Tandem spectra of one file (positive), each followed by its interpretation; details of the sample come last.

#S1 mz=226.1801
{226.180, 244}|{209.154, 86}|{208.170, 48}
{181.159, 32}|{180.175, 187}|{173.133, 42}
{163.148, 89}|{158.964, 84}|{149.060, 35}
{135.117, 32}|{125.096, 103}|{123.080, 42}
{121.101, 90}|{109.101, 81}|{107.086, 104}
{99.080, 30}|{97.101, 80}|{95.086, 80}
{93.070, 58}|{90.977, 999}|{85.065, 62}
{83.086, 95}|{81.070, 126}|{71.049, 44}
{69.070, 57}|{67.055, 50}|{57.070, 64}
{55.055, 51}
Ion formula probably C13H24NO2+. Some main peaks are unassigned, so the spectrum may be mixed. RT = 3.8 min

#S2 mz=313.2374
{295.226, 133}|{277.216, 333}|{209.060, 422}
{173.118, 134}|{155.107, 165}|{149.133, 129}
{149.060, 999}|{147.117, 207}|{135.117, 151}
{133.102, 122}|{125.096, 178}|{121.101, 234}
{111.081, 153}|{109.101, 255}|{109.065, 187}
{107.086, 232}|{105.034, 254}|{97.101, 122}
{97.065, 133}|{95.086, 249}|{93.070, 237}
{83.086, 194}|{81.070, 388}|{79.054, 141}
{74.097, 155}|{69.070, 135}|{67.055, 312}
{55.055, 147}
Probably FA 18:2;O2, C18H32O4, as [M+H]+. RT = 3.8 min.
Fragment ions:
  55.055 C4H7+
  67.055 C5H7+
  69.070 C5H9+
  79.054 C6H7+
  81.070 C6H9+
  83.086 C6H11+
  93.070 C7H9+
  95.086 C7H11+
  97.065 C6H9O+
  97.101 C7H13+
  105.034 C7H5O+
  107.086 C8H11+
  109.065 C7H9O+
  109.101 C8H13+
  111.081 C7H11O+
  121.101 C9H13+
  125.096 C8H13O+
  133.102 C10H13+
  135.117 C10H15+
  147.117 C11H15+
  149.060 C9H9O2+
  149.133 C11H17+
  155.107 C9H15O2+
  173.118 C9H17O3+
  277.216 C18H29O2+ loss of 2 H2O
  295.226 C18H31O3+ loss of H2O

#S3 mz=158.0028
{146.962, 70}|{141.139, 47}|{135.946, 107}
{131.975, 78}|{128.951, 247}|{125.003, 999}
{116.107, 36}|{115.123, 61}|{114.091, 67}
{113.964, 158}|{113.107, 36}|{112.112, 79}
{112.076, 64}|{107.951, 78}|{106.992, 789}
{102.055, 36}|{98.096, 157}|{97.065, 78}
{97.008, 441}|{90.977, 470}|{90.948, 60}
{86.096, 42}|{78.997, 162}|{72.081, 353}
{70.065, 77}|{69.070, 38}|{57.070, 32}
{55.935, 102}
No confident match or formula. RT = 3.8 min

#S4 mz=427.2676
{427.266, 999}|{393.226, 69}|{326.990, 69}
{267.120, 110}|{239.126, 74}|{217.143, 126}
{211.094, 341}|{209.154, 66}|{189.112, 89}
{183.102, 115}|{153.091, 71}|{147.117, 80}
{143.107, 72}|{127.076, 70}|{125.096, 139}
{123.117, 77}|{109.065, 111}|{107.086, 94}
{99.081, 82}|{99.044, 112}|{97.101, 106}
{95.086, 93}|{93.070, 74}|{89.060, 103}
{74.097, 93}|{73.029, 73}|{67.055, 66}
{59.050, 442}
By mass alone: 147.117 C11H15+, 143.107 C8H15O2+, 127.076 C7H11O2+, 125.096 C8H13O+, 123.117 C9H15+, 109.065 C7H9O+, 107.086 C8H11+, 99.081 C6H11O+, 99.044 C5H7O2+, 97.101 C7H13+, 95.086 C7H11+, 93.070 C7H9+, 89.060 C4H9O2+, 74.097 C4H12N+, 73.029 C3H5O2+, 67.055 C5H7+, 59.050 C3H7O+. Often a marker: 89.060 (polyethylene glycol unit); isomers are possible. RT = 3.8 min

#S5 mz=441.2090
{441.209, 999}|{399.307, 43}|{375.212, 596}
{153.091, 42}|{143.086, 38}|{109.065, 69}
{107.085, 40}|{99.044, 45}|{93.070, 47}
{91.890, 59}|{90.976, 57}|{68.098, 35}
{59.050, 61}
Composition C20H34NaO9+; not identified further. This ion alone may not settle the call. RT = 3.9 min

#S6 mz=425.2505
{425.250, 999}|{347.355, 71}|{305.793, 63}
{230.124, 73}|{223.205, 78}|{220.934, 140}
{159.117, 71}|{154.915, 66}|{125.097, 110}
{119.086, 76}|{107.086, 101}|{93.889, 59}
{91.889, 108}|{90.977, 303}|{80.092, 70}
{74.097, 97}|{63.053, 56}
Ion formula probably C21H38NaO7+. This ion alone may not settle the call. RT = 3.9 min

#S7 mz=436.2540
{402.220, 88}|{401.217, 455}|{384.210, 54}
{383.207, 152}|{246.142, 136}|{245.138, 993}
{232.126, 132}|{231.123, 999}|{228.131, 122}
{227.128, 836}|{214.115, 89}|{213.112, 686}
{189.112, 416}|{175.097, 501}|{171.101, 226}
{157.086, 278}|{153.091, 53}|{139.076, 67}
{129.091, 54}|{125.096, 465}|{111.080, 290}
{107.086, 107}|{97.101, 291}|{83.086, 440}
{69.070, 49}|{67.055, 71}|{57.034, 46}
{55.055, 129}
Ion formula probably C20H38NO9+. RT = 3.8 min.
Fragment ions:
  55.055 C4H7+
  57.034 C3H5O+
  67.055 C5H7+
  69.070 C5H9+
  83.086 C6H11+
  97.101 C7H13+
  107.086 C8H11+
  111.080 C7H11O+
  125.096 C8H13O+
  129.091 C7H13O2+
  139.076 C8H11O2+
  153.091 C9H13O2+
  157.086 C8H13O3+
  171.101 C9H15O3+
  175.097 C8H15O4+
  189.112 C9H17O4+
  213.112 C11H17O4+
  227.128 C12H19O4+
  231.123 C11H19O5+
  245.138 C12H21O5+
  383.207 C20H31O7+ loss of 2 H2O + NH3
  401.217 C20H33O8+ loss of H2O + NH3

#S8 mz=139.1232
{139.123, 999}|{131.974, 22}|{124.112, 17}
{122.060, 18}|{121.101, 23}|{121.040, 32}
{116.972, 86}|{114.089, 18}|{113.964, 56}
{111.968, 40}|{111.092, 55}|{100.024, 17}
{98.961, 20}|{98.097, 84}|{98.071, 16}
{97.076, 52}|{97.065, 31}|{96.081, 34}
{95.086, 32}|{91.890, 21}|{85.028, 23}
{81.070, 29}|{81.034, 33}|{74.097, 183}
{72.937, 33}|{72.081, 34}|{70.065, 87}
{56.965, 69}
Ion formula probably C8H15N2+. This spectrum alone may not be enough to confirm it. RT = 3.8 min.
Fragment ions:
  70.065 C4H8N+ loss of C4H7N
  72.081 C4H10N+ loss of C4H5N
  74.097 C4H12N+ loss of C4H3N
  81.070 C6H9+ loss of C2H6N2
  95.086 C7H11+ loss of CH4N2
  96.081 C6H10N+ loss of C2H5N
  97.076 C5H9N2+ loss of C3H6
  98.097 C6H12N+ loss of C2H3N
  111.092 C6H11N2+ loss of C2H4
  139.123 C8H15N2+ precursor

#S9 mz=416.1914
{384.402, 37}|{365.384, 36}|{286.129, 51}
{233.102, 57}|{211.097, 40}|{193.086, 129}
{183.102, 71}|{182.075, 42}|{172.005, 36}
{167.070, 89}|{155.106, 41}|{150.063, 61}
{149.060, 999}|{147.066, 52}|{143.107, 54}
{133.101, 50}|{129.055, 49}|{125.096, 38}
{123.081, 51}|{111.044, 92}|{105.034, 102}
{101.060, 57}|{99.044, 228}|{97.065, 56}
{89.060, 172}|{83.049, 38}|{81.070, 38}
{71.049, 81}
Likely formula C19H26O9 ([M+NH4]+, ion C19H30NO9+). Likely class: Benzene and substituted derivatives. RT = 3.8 min.
Chance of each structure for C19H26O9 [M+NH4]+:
  O=C(CCC(=O)OCCOCCOC(=O)c1ccccc1)OCCOCCO (in silico), p=0.11
  none of these, p=0.89
Fragment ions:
  71.049 C4H7O+
  89.060 C4H9O2+
  97.065 C6H9O+
  99.044 C5H7O2+
  101.060 C5H9O2+
  105.034 C7H5O+
  111.044 C6H7O2+
  123.081 C8H11O+
  129.055 C6H9O3+
  133.101 C10H13+
  143.107 C8H15O2+
  147.066 C6H11O4+
  149.060 C9H9O2+
  155.106 C9H15O2+
  167.070 C9H11O3+
  183.102 C10H15O3+
  193.086 C11H13O3+
  211.097 C11H15O4+
  233.102 C10H17O6+
  286.129 C13H20NO6+

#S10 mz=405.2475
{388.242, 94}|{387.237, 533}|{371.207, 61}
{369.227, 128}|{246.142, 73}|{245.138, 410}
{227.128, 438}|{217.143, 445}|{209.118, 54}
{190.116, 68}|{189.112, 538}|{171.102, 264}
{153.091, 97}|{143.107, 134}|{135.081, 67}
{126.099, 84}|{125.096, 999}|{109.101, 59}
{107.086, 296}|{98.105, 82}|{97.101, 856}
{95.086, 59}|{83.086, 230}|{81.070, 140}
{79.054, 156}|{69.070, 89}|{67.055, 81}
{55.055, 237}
Ion formula probably C20H37O8+. RT = 3.9 min.
Fragment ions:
  55.055 C4H7+
  67.055 C5H7+
  69.070 C5H9+
  79.054 C6H7+
  81.070 C6H9+
  83.086 C6H11+
  95.086 C7H11+
  97.101 C7H13+
  107.086 C8H11+
  109.101 C8H13+
  125.096 C8H13O+
  135.081 C9H11O+
  143.107 C8H15O2+
  153.091 C9H13O2+
  171.102 C9H15O3+
  189.112 C9H17O4+
  209.118 C12H17O3+
  217.143 C11H21O4+
  227.128 C12H19O4+
  245.138 C12H21O5+
  369.227 C20H33O6+ loss of 2 H2O
  371.207 C19H31O7+ loss of CH6O
  387.237 C20H35O7+ loss of H2O

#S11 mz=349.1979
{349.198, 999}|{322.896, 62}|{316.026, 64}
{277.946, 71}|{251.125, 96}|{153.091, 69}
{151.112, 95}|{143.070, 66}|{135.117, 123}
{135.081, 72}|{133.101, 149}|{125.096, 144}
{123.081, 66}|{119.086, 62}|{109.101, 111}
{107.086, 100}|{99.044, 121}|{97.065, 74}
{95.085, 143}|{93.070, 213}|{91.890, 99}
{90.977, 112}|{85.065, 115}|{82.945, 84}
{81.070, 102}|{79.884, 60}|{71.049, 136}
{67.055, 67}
Ion formula probably C18H30NaO5+. This ion alone may not settle the call. RT = 3.8 min.
Fragment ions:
  67.055 C5H7+
  71.049 C4H7O+
  81.070 C6H9+
  85.065 C5H9O+
  93.070 C7H9+
  95.085 C7H11+
  97.065 C6H9O+
  99.044 C5H7O2+
  107.086 C8H11+
  109.101 C8H13+
  119.086 C9H11+
  123.081 C8H11O+
  125.096 C8H13O+
  133.101 C10H13+
  135.081 C9H11O+
  135.117 C10H15+
  143.070 C7H11O3+
  151.112 C10H15O+
  153.091 C9H13O2+
  251.125 C12H20NaO4+ loss of C6H10O
  349.198 C18H30NaO5+ precursor

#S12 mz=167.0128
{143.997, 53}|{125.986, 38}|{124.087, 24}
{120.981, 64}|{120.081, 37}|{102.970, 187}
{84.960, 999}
Likely inorganic or metal-containing ion. RT = 3.9 min

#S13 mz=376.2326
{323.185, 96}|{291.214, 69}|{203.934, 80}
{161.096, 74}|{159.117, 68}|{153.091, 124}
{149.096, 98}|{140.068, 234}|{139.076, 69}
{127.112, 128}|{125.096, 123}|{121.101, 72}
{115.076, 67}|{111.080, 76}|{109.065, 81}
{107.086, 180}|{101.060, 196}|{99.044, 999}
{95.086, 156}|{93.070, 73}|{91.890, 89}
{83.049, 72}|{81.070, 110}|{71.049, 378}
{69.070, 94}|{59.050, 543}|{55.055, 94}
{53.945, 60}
Likely formula C18H30O7 ([M+NH4]+, ion C18H34NO7+). RT = 3.8 min.
Fragment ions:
  55.055 C4H7+
  59.050 C3H7O+
  69.070 C5H9+
  71.049 C4H7O+
  81.070 C6H9+
  83.049 C5H7O+
  93.070 C7H9+
  95.086 C7H11+
  99.044 C5H7O2+
  101.060 C5H9O2+
  107.086 C8H11+
  109.065 C7H9O+
  111.080 C7H11O+
  115.076 C6H11O2+
  121.101 C9H13+
  125.096 C8H13O+
  127.112 C8H15O+
  139.076 C8H11O2+
  149.096 C10H13O+
  153.091 C9H13O2+
  159.117 C12H15+
  161.096 C11H13O+
  323.185 C18H27O5+ loss of 2 H2O + NH3

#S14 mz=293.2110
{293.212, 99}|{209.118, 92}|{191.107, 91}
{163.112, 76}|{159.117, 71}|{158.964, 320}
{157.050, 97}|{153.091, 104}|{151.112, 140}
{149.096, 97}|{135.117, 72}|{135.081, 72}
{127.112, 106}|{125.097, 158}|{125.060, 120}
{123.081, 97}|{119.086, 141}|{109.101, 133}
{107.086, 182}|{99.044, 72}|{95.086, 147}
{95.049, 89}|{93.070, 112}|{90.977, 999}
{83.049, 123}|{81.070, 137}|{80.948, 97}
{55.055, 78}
Ion formula probably C18H29O3+. RT = 3.8 min.
Fragment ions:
  55.055 C4H7+
  81.070 C6H9+
  83.049 C5H7O+
  93.070 C7H9+
  95.049 C6H7O+
  95.086 C7H11+
  99.044 C5H7O2+
  107.086 C8H11+
  109.101 C8H13+
  119.086 C9H11+
  123.081 C8H11O+
  125.060 C7H9O2+
  125.097 C8H13O+
  127.112 C8H15O+
  135.081 C9H11O+
  135.117 C10H15+
  149.096 C10H13O+
  151.112 C10H15O+
  153.091 C9H13O2+
  159.117 C12H15+
  163.112 C11H15O+
  191.107 C12H15O2+
  209.118 C12H17O3+ loss of C6H12
  293.212 C18H29O3+ precursor

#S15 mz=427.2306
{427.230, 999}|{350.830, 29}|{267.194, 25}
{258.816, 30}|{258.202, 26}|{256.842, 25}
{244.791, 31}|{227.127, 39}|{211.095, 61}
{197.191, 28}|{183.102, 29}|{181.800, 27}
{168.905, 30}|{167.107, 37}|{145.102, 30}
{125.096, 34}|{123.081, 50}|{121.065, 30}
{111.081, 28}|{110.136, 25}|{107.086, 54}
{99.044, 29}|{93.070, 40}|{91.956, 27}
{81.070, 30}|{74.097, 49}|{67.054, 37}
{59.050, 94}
Ion formula probably C20H36NaO8+. RT = 3.9 min.
Fragment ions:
  59.050 C3H7O+
  67.054 C5H7+
  81.070 C6H9+
  93.070 C7H9+
  99.044 C5H7O2+
  107.086 C8H11+
  111.081 C7H11O+
  121.065 C8H9O+
  123.081 C8H11O+
  125.096 C8H13O+
  145.102 C11H13+
  167.107 C10H15O2+
  183.102 C10H15O3+
  197.191 C13H25O+
  211.095 C9H16NaO4+
  227.127 C12H19O4+
  267.194 C14H28NaO3+
  427.230 C20H36NaO8+ precursor

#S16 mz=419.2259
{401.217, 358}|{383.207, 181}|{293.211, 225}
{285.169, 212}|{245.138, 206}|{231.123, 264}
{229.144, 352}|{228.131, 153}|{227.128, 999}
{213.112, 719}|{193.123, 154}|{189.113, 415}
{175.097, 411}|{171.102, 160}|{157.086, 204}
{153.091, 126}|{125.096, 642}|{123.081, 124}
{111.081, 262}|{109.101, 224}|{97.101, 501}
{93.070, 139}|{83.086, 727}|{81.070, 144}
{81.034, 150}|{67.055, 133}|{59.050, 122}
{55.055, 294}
Ion formula probably C20H35O9+. RT = 3.9 min.
Fragment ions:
  55.055 C4H7+
  59.050 C3H7O+
  67.055 C5H7+
  81.034 C5H5O+
  81.070 C6H9+
  83.086 C6H11+
  93.070 C7H9+
  97.101 C7H13+
  109.101 C8H13+
  111.081 C7H11O+
  123.081 C8H11O+
  125.096 C8H13O+
  153.091 C9H13O2+
  157.086 C8H13O3+
  171.102 C9H15O3+
  175.097 C8H15O4+
  189.113 C9H17O4+
  193.123 C12H17O2+
  213.112 C11H17O4+
  227.128 C12H19O4+
  229.144 C12H21O4+
  231.123 C11H19O5+
  245.138 C12H21O5+
  285.169 C15H25O5+
  293.211 C18H29O3+
  383.207 C20H31O7+ loss of 2 H2O
  401.217 C20H33O8+ loss of H2O

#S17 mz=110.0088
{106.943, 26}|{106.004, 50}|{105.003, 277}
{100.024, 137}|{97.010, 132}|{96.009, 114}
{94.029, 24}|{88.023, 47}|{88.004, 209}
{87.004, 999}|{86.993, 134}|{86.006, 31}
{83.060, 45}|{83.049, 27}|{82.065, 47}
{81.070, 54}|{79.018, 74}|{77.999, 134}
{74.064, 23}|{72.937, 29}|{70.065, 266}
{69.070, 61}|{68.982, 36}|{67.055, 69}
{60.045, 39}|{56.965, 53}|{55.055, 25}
Likely magnesium adduct ion: MgC3H4NO2+. RT = 3.9 min

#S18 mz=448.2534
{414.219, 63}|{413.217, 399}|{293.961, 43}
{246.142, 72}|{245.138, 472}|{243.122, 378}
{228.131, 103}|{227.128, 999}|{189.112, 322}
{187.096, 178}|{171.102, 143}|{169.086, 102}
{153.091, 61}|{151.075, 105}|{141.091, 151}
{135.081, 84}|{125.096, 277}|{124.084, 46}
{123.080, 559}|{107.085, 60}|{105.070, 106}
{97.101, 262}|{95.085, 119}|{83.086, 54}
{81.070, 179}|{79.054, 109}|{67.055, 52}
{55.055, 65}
Ion formula probably C21H38NO9+. RT = 3.8 min.
Fragment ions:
  55.055 C4H7+
  67.055 C5H7+
  79.054 C6H7+
  81.070 C6H9+
  83.086 C6H11+
  95.085 C7H11+
  97.101 C7H13+
  105.070 C8H9+
  107.085 C8H11+
  123.080 C8H11O+
  125.096 C8H13O+
  135.081 C9H11O+
  141.091 C8H13O2+
  151.075 C9H11O2+
  153.091 C9H13O2+
  169.086 C9H13O3+
  171.102 C9H15O3+
  187.096 C9H15O4+
  189.112 C9H17O4+
  227.128 C12H19O4+
  243.122 C12H19O5+
  245.138 C12H21O5+
  413.217 C21H33O8+ loss of H2O + NH3

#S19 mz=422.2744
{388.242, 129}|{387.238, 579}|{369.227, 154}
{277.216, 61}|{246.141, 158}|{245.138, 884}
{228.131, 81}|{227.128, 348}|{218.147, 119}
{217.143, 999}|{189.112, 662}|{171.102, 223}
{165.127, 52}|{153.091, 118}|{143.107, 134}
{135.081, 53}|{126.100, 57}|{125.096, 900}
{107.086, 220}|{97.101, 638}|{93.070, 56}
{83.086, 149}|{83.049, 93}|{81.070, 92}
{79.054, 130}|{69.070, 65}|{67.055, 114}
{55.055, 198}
Ion formula probably C20H40NO8+. RT = 3.8 min.
Fragment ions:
  55.055 C4H7+
  67.055 C5H7+
  69.070 C5H9+
  79.054 C6H7+
  81.070 C6H9+
  83.049 C5H7O+
  83.086 C6H11+
  93.070 C7H9+
  97.101 C7H13+
  107.086 C8H11+
  125.096 C8H13O+
  135.081 C9H11O+
  143.107 C8H15O2+
  153.091 C9H13O2+
  165.127 C11H17O+
  171.102 C9H15O3+
  189.112 C9H17O4+
  217.143 C11H21O4+
  227.128 C12H19O4+
  245.138 C12H21O5+
  277.216 C18H29O2+
  369.227 C20H33O6+ loss of 2 H2O + NH3
  387.238 C20H35O7+ loss of H2O + NH3

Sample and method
Species: Homo sapiens
MS platform: Q Exactive
Study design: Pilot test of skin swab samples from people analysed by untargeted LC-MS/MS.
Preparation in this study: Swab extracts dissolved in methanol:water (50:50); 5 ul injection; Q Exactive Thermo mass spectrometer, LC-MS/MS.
This injection: material: skin swab; method: Q Exactive, LC-MS/MS; extract: methanol:water (50:50)
Data set: CMI Loreal pilot swab samples test
Tags: skin
